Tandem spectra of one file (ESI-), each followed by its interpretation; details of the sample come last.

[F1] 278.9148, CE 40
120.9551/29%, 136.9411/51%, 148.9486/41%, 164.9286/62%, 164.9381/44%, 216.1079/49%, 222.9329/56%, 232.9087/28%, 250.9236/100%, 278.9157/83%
Reads as inorganic or metal-containing ion. The spectrum may be mixed. Observed at 1.1 min.

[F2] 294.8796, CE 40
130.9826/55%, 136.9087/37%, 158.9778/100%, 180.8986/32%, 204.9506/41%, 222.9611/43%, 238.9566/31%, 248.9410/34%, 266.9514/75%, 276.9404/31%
Reads as inorganic or metal-containing ion. The spectrum may be mixed. Observed at 1.1 min.

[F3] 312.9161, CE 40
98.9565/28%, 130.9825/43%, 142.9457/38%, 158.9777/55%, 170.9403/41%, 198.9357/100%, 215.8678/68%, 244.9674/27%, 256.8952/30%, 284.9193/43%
Reads as inorganic or metal-containing ion. The spectrum may be mixed. Observed at 1.1 min.

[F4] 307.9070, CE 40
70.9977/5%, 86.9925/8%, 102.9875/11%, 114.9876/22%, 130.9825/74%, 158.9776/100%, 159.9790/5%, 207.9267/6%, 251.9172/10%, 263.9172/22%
Reads as inorganic or metal-containing ion. Observed at 1.1 min.

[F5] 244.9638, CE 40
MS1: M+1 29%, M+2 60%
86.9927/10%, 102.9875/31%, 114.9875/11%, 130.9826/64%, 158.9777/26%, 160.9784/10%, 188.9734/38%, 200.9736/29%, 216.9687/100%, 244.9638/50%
Reads as inorganic or metal-containing ion. Observed at 1.1 min.

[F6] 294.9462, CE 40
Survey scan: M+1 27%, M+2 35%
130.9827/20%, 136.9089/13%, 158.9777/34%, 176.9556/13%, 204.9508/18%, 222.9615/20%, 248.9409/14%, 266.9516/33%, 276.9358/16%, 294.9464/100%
Reads as inorganic or metal-containing ion. Observed at 1.1 min.

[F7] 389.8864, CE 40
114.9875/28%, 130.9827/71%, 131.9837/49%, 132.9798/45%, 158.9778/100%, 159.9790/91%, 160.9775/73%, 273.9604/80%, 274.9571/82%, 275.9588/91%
Reads as inorganic or metal-containing ion. The spectrum may be mixed. Observed at 1.1 min.

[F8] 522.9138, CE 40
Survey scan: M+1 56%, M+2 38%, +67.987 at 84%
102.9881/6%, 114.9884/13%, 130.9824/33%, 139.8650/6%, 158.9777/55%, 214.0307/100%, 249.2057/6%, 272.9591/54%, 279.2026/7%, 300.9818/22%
Reads as inorganic or metal-containing ion. A better scan would help confirm this. Observed at 1.1 min.

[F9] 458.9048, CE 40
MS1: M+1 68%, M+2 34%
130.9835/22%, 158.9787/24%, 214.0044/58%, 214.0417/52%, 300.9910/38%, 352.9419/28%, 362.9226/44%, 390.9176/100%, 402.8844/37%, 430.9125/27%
Reads as inorganic or metal-containing ion. Observed at 1.1 min.

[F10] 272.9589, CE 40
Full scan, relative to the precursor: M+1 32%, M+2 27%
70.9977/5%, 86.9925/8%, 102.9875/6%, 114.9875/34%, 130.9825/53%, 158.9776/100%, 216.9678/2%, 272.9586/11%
Reads as inorganic or metal-containing ion. Observed at 1.1 min.

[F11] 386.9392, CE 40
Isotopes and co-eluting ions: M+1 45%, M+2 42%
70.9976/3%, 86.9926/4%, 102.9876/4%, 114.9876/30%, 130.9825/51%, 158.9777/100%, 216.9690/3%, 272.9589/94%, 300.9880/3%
Reads as inorganic or metal-containing ion. Observed at 1.1 min.

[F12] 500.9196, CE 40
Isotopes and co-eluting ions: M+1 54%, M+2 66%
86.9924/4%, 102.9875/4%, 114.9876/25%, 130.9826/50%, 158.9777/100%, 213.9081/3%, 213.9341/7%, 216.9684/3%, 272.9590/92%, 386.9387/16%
Reads as inorganic or metal-containing ion. Observed at 1.1 min.

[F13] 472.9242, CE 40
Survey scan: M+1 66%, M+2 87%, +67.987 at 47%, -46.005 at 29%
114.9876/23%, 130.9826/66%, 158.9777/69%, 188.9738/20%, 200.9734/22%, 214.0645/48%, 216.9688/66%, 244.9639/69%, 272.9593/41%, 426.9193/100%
Reads as inorganic or metal-containing ion. Observed at 1.1 min.

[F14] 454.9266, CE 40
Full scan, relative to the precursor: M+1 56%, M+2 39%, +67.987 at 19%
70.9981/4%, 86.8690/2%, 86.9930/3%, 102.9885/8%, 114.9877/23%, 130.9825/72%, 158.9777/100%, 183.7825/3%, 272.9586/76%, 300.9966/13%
Reads as inorganic or metal-containing ion. Observed at 1.1 min.

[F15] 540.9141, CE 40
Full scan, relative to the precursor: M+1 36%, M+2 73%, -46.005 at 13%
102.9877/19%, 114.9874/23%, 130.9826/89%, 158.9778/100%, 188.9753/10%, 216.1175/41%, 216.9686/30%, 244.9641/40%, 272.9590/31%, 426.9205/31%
Reads as inorganic or metal-containing ion. Observed at 1.1 min.

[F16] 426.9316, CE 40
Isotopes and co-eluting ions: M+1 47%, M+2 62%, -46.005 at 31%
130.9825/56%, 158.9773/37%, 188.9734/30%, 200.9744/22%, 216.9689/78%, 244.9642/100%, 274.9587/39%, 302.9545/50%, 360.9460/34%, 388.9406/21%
Reads as inorganic or metal-containing ion. Observed at 1.1 min.

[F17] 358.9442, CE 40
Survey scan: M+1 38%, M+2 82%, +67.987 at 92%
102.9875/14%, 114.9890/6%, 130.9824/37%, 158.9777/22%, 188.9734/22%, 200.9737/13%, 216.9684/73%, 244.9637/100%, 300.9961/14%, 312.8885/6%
Reads as inorganic or metal-containing ion. Observed at 1.1 min.

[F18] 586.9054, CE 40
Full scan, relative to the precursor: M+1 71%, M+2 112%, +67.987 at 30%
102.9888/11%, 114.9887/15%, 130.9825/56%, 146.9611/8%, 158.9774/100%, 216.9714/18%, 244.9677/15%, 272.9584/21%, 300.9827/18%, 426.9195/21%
Reads as inorganic or metal-containing ion. Observed at 1.1 min.

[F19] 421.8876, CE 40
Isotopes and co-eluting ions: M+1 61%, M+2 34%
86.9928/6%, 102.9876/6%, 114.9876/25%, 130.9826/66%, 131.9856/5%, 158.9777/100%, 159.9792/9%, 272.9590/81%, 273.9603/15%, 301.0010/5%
Reads as inorganic or metal-containing ion. Observed at 1.1 min.

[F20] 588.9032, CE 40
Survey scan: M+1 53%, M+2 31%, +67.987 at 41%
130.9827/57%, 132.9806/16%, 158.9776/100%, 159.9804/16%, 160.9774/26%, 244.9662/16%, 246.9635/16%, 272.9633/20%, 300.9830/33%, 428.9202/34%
Reads as inorganic or metal-containing ion. Observed at 1.1 min.

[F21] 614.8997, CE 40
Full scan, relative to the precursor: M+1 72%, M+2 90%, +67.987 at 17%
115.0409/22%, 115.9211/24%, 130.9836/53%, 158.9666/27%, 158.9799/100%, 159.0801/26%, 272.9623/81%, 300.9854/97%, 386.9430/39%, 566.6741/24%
Reads as inorganic or metal-containing ion. Observed at 1.1 min.

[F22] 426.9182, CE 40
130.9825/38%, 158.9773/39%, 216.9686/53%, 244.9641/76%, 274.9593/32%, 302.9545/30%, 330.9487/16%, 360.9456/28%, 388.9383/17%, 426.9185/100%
Reads as inorganic or metal-containing ion. The spectrum may be mixed. Observed at 1.1 min.

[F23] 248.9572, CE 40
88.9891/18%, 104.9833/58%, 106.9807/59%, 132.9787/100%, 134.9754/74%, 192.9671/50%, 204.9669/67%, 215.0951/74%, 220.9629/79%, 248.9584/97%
Reads as inorganic or metal-containing ion. Observed at 1.1 min.

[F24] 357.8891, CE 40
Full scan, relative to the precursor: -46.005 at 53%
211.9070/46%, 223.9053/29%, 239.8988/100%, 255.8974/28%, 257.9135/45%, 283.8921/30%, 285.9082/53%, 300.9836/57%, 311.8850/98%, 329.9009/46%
Reads as inorganic or metal-containing ion. Observed at 1.1 min.

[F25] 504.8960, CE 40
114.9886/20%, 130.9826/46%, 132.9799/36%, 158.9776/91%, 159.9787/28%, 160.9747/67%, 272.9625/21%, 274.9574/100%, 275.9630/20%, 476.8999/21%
Reads as inorganic or metal-containing ion. The spectrum may be mixed. Observed at 1.1 min.

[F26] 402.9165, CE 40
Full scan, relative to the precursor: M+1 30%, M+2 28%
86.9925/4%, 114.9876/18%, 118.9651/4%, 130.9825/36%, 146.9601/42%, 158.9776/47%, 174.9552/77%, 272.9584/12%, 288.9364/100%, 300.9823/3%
Reads as inorganic or metal-containing ion. Observed at 1.2 min.

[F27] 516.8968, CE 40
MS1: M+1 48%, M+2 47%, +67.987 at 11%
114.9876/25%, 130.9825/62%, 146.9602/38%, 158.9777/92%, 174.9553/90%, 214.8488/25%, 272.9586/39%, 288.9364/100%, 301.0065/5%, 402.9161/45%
Reads as inorganic or metal-containing ion. Observed at 1.2 min.

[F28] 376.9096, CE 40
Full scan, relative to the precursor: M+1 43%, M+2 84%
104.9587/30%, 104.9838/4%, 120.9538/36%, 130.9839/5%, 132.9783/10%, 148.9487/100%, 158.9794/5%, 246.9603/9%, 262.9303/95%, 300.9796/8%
Reads as inorganic or metal-containing ion. Observed at 1.2 min.

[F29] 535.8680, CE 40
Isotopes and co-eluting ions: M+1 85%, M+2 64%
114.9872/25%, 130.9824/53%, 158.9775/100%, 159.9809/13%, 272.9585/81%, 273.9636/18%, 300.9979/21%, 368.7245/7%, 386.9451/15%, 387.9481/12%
Reads as inorganic or metal-containing ion. Observed at 1.2 min.

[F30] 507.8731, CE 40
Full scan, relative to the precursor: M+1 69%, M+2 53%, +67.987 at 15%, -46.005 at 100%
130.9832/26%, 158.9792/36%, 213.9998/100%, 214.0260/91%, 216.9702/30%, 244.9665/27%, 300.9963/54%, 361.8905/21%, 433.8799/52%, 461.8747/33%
Reads as inorganic or metal-containing ion. Observed at 1.2 min.

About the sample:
Organism: Triticum aestivum
Instrument: Thermo Q Exactive HF-X Orbitrap
Sample: method: negative polarity, C18; material: grain; extract: 80% methanol; strain: Zhoumai 22; sample source: wheat grains; cultivar: ZM22
Project: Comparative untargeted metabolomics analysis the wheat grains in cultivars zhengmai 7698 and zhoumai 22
